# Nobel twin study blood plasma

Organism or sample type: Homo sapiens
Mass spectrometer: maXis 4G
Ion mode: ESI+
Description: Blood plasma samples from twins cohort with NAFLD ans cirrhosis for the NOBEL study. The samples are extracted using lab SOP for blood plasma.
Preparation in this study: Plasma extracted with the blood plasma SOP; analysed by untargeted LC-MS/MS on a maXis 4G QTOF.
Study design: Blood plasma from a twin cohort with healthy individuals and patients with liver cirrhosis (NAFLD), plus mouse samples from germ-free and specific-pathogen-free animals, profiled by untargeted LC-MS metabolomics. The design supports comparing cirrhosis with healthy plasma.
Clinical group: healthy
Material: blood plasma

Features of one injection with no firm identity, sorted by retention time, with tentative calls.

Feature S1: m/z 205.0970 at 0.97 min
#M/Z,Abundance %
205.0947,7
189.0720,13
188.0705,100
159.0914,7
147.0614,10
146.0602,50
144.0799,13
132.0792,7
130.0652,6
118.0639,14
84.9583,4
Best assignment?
Ion C11H13N2O2+, likely [M+H]+ of C11H12N2O2; structure open. A better scan would help confirm this.
Ranked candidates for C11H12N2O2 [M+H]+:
Tryptophan, NC(Cc1c[nH]c2ccccc12)C(=O)O 32%
2-(1H-indol-3-ylmethylamino)acetic acid, O=C(O)CNCc1c[nH]c2ccccc12 10%
not listed 58%
Fragment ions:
118.0639 C8H8N+
130.0652 C9H8N+
144.0799 C10H10N+
146.0602 C9H8NO+
159.0914 C10H11N2+
188.0705 C11H10NO2+
205.0947 C11H13N2O2+ (precursor)

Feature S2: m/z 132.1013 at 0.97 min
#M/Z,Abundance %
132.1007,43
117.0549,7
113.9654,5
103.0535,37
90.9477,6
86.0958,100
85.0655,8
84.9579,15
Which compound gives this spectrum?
[M+H]+ of C6H13NO2; a weak lead is Leucine, CC(C)CC(N)C(=O)O or something close to it.
Ranked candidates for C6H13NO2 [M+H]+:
Leucine, CC(C)CC(N)C(=O)O 59%
Isoleucine, CCC(C)C(N)C(=O)O 5%
not listed 36%
Fragment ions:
85.0655 C5H9O+
86.0958 C5H12N+
132.1007 C6H14NO2+ (precursor)

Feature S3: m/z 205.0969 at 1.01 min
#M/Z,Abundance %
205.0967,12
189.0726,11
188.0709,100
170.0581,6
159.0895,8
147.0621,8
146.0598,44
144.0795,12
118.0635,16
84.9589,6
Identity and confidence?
[M+H]+ of C11H12N2O2; best candidate, uncertain: 2-(1H-indol-3-ylmethylamino)acetic acid, O=C(O)CNCc1c[nH]c2ccccc12. A better scan would help confirm this.
Ranked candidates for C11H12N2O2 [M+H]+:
2-(1H-indol-3-ylmethylamino)acetic acid, O=C(O)CNCc1c[nH]c2ccccc12 53%
Tryptophan, NC(Cc1c[nH]c2ccccc12)C(=O)O 13%
not listed 34%
Fragment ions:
144.0795 C10H10N+
146.0598 C9H8NO+
188.0709 C11H10NO2+
205.0967 C11H13N2O2+ (precursor)

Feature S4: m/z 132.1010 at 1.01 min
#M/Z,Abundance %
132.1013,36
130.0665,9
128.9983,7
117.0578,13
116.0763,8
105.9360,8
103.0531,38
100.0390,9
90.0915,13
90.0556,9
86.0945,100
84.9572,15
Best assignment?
Losses from the precursor: CH2O2 to 86.0945. Low-mass fragments fit 90.0915 C4H12NO+. No confident formula. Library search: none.

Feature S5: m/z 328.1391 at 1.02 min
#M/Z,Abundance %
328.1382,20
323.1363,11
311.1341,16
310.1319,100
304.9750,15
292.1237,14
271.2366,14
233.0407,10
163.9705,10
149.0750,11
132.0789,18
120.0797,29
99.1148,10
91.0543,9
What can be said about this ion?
Tentative composition C15H22NO7+.

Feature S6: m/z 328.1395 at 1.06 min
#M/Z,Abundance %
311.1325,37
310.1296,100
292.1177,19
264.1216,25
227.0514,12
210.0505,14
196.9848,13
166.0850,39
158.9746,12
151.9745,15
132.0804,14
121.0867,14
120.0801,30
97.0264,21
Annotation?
Tentative composition C15H22NO7+.

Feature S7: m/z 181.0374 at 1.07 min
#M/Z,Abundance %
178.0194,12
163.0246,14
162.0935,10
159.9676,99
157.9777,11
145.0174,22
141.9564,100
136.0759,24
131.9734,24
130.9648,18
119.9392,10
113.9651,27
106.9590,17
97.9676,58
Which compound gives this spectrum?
Reads as inorganic or metal-containing ion.

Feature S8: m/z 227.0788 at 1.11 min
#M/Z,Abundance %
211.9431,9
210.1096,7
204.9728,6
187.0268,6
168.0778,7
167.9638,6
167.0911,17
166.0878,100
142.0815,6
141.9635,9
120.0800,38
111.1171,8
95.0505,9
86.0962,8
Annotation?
The ion is C11H12N2NaO2+. This ion alone may not settle the call.

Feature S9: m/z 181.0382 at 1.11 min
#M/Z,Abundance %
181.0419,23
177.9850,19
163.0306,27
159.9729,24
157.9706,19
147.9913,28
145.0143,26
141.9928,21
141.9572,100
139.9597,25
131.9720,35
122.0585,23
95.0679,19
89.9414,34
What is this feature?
Reads as inorganic or metal-containing ion. A better scan would help confirm this.

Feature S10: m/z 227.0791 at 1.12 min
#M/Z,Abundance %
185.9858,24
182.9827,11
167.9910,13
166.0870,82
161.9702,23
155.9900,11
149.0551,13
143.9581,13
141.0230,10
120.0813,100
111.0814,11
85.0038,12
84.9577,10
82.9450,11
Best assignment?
The ion is C11H12N2NaO2+. This ion alone may not settle the call.

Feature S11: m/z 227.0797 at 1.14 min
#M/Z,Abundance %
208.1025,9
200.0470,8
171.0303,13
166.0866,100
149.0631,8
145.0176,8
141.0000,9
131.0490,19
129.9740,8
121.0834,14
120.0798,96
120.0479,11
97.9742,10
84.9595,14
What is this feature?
Tentative composition C11H12N2NaO2+. This ion alone may not settle the call.
Fragment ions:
120.0798 C8H10N+
131.0490 C9H7O+

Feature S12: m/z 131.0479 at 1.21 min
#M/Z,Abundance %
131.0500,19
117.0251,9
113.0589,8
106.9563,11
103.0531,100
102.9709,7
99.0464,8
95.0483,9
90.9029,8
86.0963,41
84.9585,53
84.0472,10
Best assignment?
Losses from the precursor: CO to 103.0531. No confident formula. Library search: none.

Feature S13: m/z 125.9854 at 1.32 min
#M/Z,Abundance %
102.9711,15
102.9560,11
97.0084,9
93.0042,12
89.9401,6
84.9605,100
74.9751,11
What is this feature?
Probably not a sample metabolite as such: calcium adduct ion, CaC3H4NO2+. A better scan would help confirm this.

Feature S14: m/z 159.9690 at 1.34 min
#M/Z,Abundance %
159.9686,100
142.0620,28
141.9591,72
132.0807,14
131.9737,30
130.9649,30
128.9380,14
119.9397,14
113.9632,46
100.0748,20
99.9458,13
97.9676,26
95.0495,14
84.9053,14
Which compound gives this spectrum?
Reads as inorganic or metal-containing ion.

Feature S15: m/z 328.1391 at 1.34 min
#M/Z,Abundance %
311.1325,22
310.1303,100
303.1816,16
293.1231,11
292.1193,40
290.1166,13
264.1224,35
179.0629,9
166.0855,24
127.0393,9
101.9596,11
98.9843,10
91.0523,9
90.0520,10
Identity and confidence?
The ion is C15H22NO7+.

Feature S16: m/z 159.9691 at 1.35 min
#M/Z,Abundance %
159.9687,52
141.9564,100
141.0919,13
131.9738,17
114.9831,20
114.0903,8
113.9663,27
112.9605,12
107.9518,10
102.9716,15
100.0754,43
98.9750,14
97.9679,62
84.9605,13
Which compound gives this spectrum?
Reads as inorganic or metal-containing ion.

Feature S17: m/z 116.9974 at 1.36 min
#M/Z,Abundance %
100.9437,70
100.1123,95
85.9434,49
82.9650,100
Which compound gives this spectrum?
Reads as inorganic or metal-containing ion.

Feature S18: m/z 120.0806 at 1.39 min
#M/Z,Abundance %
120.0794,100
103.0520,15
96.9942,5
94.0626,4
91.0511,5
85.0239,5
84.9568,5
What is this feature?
The ion is C8H10N+.

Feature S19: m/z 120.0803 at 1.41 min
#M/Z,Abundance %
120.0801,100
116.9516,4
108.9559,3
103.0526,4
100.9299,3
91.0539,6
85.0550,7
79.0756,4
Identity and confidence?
The ion is C8H10N+. A better scan would help confirm this.

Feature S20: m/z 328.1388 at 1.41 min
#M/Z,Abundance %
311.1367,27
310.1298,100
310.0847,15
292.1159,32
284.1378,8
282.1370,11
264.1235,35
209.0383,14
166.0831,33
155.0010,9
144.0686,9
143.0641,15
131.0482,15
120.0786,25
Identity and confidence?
The ion is C15H22NO7+.

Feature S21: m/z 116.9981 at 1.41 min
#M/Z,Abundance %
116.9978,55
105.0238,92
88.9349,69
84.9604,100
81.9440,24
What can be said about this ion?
Reads as inorganic or metal-containing ion.

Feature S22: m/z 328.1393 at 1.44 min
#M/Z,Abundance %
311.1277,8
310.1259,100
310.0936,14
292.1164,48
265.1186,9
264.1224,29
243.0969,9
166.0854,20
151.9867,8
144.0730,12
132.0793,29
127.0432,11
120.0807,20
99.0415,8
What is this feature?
Ion C15H22NO7+, likely [M+H]+ of C15H21NO7; structure open.

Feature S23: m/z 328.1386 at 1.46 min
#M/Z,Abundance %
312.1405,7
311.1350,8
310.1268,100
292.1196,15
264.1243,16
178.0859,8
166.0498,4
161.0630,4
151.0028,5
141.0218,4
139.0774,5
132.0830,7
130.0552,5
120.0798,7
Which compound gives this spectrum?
Tentative composition C15H22NO7+.
Fragment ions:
120.0798 C8H10N+
166.0498 C8H8NO3+
178.0859 C10H12NO2+
310.1268 C15H20NO6+

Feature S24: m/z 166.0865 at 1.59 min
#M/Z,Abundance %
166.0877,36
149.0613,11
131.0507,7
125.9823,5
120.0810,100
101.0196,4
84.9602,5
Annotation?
Likely Phenylalanine, NC(Cc1ccccc1)C(=O)O (C9H11NO2, [M+H]+). A better scan would help confirm this.
Ranked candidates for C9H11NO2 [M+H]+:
Phenylalanine, NC(Cc1ccccc1)C(=O)O 77%
not listed 23%
Fragment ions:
120.0810 C8H10N+ phenylalanine immonium
166.0877 C9H12NO2+ (precursor)

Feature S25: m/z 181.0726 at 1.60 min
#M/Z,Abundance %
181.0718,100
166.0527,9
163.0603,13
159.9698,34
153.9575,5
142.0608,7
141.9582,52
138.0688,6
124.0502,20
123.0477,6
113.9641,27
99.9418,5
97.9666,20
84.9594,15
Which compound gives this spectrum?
Reads as inorganic or metal-containing ion.

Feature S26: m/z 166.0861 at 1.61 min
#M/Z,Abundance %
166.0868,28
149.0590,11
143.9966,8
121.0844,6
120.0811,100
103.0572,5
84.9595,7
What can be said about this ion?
Likely Phenylalanine, NC(Cc1ccccc1)C(=O)O (C9H11NO2, [M+H]+). A better scan would help confirm this.
Ranked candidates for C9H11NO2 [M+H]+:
Phenylalanine, NC(Cc1ccccc1)C(=O)O 78%
not listed 22%
Fragment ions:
120.0811 C8H10N+ phenylalanine immonium
149.0590 C9H9O2+
166.0868 C9H12NO2+ (precursor)

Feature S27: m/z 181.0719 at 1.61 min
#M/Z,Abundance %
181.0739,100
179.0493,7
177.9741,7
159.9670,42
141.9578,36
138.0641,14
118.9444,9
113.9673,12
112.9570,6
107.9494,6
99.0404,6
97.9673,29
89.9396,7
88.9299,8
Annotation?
No confident formula. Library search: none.

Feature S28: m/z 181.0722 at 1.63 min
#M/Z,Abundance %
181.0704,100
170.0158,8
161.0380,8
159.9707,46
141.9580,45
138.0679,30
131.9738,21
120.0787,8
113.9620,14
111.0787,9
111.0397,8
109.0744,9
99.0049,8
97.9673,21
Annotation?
The ion is C7H9N4O2+. A better scan would help confirm this. Much of the strong signal is not assigned to this ion.

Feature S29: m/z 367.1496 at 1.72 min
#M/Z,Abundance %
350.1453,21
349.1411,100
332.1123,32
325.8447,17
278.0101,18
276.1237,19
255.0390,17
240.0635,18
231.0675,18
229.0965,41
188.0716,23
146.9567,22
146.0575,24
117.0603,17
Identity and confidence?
Tentative composition C17H23N2O7+. A better scan would help confirm this.
